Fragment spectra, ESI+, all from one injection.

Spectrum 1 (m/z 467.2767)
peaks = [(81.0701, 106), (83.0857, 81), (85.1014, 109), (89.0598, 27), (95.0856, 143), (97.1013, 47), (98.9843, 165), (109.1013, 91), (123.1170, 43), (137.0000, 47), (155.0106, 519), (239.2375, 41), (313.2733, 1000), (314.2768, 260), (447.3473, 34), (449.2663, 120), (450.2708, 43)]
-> Best ion formula, uncertain: C22H44O8P+. Likely class: Glycerophospholipids. RT 310 s.
Peak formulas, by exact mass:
- 449.2663 = C22H42O7P+ loss of H2O
- 313.2733 = C19H37O3+
- 239.2375 = C16H31O+
- 155.0106 = C3H8O5P+
- 137.0000 = C3H6O4P+
- 123.1170 = C9H15+
- 109.1013 = C8H13+
- 98.9843 = H4O4P+
- 97.1013 = C7H13+
- 95.0856 = C7H11+
- 85.1014 = C6H13+
- 83.0857 = C6H11+
- 81.0701 = C6H9+

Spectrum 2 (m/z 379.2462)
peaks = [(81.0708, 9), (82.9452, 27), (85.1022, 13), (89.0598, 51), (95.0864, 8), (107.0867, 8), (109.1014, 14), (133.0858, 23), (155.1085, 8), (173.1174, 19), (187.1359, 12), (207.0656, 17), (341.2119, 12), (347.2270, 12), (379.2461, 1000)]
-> C20H36NaO5+; most likely C20H36O5 as [M+Na]+. No structure assigned. This scan alone may not settle the call. RT 311 s.
Peak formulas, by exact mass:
- 379.2461 = C20H36NaO5+ (precursor)
- 173.1174 = C9H17O3+
- 109.1014 = C8H13+
- 95.0864 = C7H11+
- 85.1022 = C6H13+
- 81.0708 = C6H9+

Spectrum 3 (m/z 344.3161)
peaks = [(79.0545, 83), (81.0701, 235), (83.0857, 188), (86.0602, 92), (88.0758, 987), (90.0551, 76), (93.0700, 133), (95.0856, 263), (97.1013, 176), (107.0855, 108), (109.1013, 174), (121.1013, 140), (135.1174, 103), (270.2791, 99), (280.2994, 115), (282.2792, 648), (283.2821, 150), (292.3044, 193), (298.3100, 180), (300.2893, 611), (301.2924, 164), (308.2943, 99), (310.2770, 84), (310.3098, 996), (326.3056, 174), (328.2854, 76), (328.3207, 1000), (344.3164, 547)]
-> The ion is C20H42NO3+. RT 312 s.
Peak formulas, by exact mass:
- 344.3164 = C20H42NO3+ (precursor)
- 328.2854 = C19H38NO3+ loss of CH4
- 326.3056 = C20H40NO2+ loss of H2O
- 308.2943 = C20H38NO+ loss of 2 H2O
- 300.2893 = C18H38NO2+ loss of C2H4O
- 298.3100 = C19H40NO+ loss of CH2O2
- 282.2792 = C18H36NO+ loss of C2H6O2
- 280.2994 = C19H38N+ loss of CH2O2 + H2O
- 270.2791 = C17H36NO+ loss of C3H6O2
- 135.1174 = C10H15+
- 121.1013 = C9H13+
- 109.1013 = C8H13+
- 107.0855 = C8H11+
- 97.1013 = C7H13+
- 95.0856 = C7H11+
- 93.0700 = C7H9+
- 90.0551 = C3H8NO2+
- 88.0758 = C4H10NO+
- 86.0602 = C4H8NO+
- 83.0857 = C6H11+
- 81.0701 = C6H9+
- 79.0545 = C6H7+

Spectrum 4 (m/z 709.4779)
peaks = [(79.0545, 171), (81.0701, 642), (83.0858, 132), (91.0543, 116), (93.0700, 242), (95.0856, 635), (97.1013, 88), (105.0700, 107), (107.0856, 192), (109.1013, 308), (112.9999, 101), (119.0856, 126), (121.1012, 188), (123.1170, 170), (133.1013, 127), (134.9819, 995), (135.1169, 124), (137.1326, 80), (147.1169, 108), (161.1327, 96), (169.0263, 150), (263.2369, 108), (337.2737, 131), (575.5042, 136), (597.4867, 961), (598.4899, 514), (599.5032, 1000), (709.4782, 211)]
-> C38H71NaO8P+; most likely C38H71O8P as [M+Na]+. No structure assigned. RT 313 s.
Possible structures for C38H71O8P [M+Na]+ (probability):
- CCCCCC=CCC=CCCCCCCCC(=O)OC(COC(=O)CCCCCCCCCCCCCCC)COP(=O)(O)OC, p=0.30
- CCCC=CCC=CCCCCCCCC(=O)OC(COC(=O)CCCCCCCCCCCCCCCCC)COP(=O)(O)OC, p=0.07
- none of these, p=0.63
Peak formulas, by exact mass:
- 709.4782 = C38H71NaO8P+ (precursor)
- 599.5032 = C37H68NaO4+
- 337.2737 = C21H37O3+
- 263.2369 = C18H31O+
- 161.1327 = C12H17+
- 147.1169 = C11H15+
- 137.1326 = C10H17+
- 135.1169 = C10H15+
- 134.9819 = CH5NaO4P+
- 133.1013 = C10H13+
- 123.1170 = C9H15+
- 121.1012 = C9H13+
- 119.0856 = C9H11+
- 109.1013 = C8H13+
- 107.0856 = C8H11+
- 105.0700 = C8H9+
- 97.1013 = C7H13+
- 95.0856 = C7H11+
- 93.0700 = C7H9+
- 91.0543 = C7H7+
- 83.0858 = C6H11+
- 81.0701 = C6H9+
- 79.0545 = C6H7+

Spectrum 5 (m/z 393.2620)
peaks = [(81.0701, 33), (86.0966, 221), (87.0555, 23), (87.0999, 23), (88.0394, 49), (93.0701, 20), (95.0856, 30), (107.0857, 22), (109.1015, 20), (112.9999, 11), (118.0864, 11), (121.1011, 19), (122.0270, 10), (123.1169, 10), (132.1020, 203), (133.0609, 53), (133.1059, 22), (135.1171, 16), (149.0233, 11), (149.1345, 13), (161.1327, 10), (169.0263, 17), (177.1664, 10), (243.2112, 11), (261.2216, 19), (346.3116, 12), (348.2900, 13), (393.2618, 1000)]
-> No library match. No confident formula. Low-mass fragments fit 135.1171 C10H15+, 121.1011 C9H13+, 109.1015 C8H13+, 107.0857 C8H11+, 95.0856 C7H11+, 93.0701 C7H9+, 88.0394 C3H6NO2+, 87.0555 C3H7N2O+, 86.0966 C5H12N+, 81.0701 C6H9+. Possible markers: 86.0966 (leucine or isoleucine immonium). RT 313 s.

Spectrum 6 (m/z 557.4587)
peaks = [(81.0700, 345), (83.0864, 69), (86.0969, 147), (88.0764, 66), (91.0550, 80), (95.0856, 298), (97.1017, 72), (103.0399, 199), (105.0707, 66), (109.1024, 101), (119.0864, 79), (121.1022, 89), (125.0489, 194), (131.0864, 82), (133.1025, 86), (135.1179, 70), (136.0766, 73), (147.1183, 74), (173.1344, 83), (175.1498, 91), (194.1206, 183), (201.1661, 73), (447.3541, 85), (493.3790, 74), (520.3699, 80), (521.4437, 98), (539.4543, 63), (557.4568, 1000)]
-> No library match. No confident formula. Low-mass fragments fit 136.0766 C8H10NO+, 131.0864 C10H11+, 119.0864 C9H11+, 105.0707 C8H9+, 103.0399 C4H7O3+, 97.1017 C7H13+, 95.0856 C7H11+, 91.0550 C7H7+, 88.0764 C4H10NO+, 86.0969 C5H12N+, 83.0864 C6H11+, 81.0700 C6H9+. Possible markers: 136.0766 (tyrosine immonium), 91.0550 (benzyl or tropylium), 86.0969 (leucine or isoleucine immonium). RT 313 s.

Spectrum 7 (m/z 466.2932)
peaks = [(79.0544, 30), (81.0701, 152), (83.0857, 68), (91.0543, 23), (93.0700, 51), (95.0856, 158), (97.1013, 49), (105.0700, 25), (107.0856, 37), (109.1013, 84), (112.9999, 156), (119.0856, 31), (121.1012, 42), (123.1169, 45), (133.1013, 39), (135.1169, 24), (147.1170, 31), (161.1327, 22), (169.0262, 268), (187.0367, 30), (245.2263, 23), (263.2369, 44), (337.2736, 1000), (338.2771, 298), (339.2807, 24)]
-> [M+NH4]+ of C22H41O7P; a weak lead is CCCCCC=CCC=CCCCCCCCC(=O)OCC(O)COP(=O)(O)OC or something close to it. RT 314 s.
Possible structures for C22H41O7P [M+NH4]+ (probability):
- CCCCCC=CCC=CCCCCCCCC(=O)OCC(O)COP(=O)(O)OC, p=0.52
- CCCCCC=CCC=CCCCCCCCC(=O)OC(CO)COP(=O)(O)OC (in silico), p=0.04
- none of these, p=0.44
Peak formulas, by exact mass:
- 337.2736 = C21H37O3+
- 263.2369 = C18H31O+
- 169.0262 = C4H10O5P+
- 123.1169 = C9H15+
- 121.1012 = C9H13+
- 112.9999 = CH6O4P+
- 109.1013 = C8H13+
- 97.1013 = C7H13+
- 95.0856 = C7H11+
- 93.0700 = C7H9+
- 83.0857 = C6H11+
- 81.0701 = C6H9+

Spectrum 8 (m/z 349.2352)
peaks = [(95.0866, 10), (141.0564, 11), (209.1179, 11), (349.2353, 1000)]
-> Best ion formula, uncertain: C19H34NaO4+. RT 314 s.
Peak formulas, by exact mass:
- 349.2353 = C19H34NaO4+ (precursor)
- 209.1179 = C12H17O3+
- 95.0866 = C7H11+

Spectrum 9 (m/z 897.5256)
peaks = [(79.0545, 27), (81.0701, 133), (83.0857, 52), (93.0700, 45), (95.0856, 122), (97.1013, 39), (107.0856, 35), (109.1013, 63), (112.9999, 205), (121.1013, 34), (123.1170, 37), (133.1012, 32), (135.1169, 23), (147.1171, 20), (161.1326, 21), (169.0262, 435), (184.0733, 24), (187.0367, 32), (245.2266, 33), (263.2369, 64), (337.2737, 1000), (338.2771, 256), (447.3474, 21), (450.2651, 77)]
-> C44H83O14P2+; most likely C22H41O7P as [2M+H]+. No structure assigned. This ion alone may not settle the call. RT 315 s.
Peak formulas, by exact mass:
- 337.2737 = C21H37O3+
- 263.2369 = C18H31O+
- 169.0262 = C4H10O5P+
- 112.9999 = CH6O4P+
- 109.1013 = C8H13+
- 95.0856 = C7H11+
- 93.0700 = C7H9+
- 83.0857 = C6H11+
- 81.0701 = C6H9+

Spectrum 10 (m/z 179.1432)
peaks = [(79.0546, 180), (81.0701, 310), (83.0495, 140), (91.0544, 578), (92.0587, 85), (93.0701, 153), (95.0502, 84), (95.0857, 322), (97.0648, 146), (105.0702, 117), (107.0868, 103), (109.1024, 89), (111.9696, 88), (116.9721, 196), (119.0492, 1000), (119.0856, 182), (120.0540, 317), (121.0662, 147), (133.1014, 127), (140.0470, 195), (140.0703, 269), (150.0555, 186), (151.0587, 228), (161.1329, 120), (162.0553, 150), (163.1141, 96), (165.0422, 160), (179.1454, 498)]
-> The ion is C12H19O+. RT 316 s.

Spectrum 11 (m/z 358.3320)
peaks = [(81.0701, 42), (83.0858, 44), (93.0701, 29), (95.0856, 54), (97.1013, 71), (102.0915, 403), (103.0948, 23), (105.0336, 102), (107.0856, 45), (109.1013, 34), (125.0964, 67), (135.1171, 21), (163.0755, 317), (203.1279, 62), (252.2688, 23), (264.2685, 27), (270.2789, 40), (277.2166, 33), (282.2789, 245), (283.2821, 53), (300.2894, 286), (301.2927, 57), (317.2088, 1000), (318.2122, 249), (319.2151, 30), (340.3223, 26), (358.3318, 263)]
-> C21H44NO3+; most likely C21H43NO3 as [M+H]+. No structure assigned. RT 318 s.

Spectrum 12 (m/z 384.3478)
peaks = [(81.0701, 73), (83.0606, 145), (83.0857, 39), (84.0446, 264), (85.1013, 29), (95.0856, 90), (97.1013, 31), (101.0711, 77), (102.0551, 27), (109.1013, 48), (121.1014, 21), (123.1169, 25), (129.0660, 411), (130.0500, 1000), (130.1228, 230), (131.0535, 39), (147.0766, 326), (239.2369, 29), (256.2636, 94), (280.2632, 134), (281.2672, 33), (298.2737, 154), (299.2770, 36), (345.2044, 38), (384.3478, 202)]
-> Best ion formula, uncertain: C23H46NO3+. This scan alone may not settle the call. RT 318 s.
Peak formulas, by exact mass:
- 384.3478 = C23H46NO3+ (precursor)
- 298.2737 = C18H36NO2+ loss of C5H10O
- 280.2632 = C18H34NO+
- 256.2636 = C16H34NO+
- 130.1228 = C7H16NO+
- 130.0500 = C5H8NO3+
- 109.1013 = C8H13+
- 95.0856 = C7H11+
- 84.0446 = C4H6NO+
- 81.0701 = C6H9+

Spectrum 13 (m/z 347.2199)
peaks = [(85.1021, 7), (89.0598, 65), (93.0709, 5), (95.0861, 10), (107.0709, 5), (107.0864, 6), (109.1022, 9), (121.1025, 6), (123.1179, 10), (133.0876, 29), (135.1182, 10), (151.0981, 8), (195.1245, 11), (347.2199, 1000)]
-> C19H32NaO4+; most likely C19H32O4 as [M+Na]+. No structure assigned. This scan alone may not settle the call. RT 322 s.
Possible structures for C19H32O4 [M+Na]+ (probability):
- 4-hydroxy-6-(14-hydroxytetradecyl)-pyran-2-one, O=c1cc(O)cc(CCCCCCCCCCCCCCO)o1, p=0.07
- TOFA, CCCCCCCCCCCCCCOc1ccc(C(=O)O)o1, p=0.03
- none of these, p=0.90
Peak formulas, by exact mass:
- 347.2199 = C19H32NaO4+ (precursor)
- 123.1179 = C9H15+
- 109.1022 = C8H13+
- 107.0864 = C8H11+
- 107.0709 = C4H11O3+
- 95.0861 = C7H11+
- 93.0709 = C7H9+
- 85.1021 = C6H13+

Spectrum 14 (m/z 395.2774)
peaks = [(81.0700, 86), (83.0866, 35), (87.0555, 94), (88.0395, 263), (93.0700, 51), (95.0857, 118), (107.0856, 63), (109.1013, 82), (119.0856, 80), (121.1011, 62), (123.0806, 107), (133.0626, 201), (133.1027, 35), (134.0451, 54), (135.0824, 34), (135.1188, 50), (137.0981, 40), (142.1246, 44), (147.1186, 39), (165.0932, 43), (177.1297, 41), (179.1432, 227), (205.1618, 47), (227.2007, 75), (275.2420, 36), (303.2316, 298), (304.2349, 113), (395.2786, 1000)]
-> C23H39O5+; most likely C23H38O5 as [M+H]+. No structure assigned. RT 322 s.
Possible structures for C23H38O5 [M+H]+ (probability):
- CCCCCc1oc(C=CCCCCCCC(=O)OCC(O)CO)c(C)c1C (in silico), p=0.12
- none of these, p=0.88
Peak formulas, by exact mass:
- 395.2786 = C23H39O5+ (precursor)
- 303.2316 = C20H31O2+ loss of C3H8O3
- 227.2007 = C14H27O2+
- 179.1432 = C12H19O+
- 123.0806 = C8H11O+
- 121.1011 = C9H13+
- 119.0856 = C9H11+
- 109.1013 = C8H13+
- 107.0856 = C8H11+
- 95.0857 = C7H11+
- 93.0700 = C7H9+
- 81.0700 = C6H9+

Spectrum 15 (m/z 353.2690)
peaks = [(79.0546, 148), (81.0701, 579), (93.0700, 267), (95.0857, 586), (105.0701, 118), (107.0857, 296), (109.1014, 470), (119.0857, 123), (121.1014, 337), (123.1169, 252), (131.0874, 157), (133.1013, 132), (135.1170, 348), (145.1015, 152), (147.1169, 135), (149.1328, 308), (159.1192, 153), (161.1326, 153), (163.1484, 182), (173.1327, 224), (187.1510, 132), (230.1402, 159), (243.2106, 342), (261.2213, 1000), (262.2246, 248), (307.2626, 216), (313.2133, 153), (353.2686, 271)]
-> A weak lead: MG 18:3, C21H36O4, [M+H]+. RT 326 s.
Peak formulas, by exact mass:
- 353.2686 = C21H37O4+ (precursor)
- 307.2626 = C20H35O2+ loss of CH2O2
- 261.2213 = C18H29O+ loss of C3H8O3
- 243.2106 = C18H27+
- 173.1327 = C13H17+
- 163.1484 = C12H19+
- 161.1326 = C12H17+
- 149.1328 = C11H17+
- 147.1169 = C11H15+
- 145.1015 = C11H13+
- 135.1170 = C10H15+
- 133.1013 = C10H13+
- 123.1169 = C9H15+
- 121.1014 = C9H13+
- 119.0857 = C9H11+
- 109.1014 = C8H13+
- 107.0857 = C8H11+
- 105.0701 = C8H9+
- 95.0857 = C7H11+
- 93.0700 = C7H9+
- 81.0701 = C6H9+
- 79.0546 = C6H7+

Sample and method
Species: Zea mays
MS platform: Q-Exactive
Preparation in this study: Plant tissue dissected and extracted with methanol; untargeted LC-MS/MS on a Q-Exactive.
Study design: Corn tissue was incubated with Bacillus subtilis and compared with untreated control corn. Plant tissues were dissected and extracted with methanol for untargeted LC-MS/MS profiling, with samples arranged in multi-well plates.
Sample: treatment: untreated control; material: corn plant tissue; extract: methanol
Data set: Corn-Bacillus Interaction V
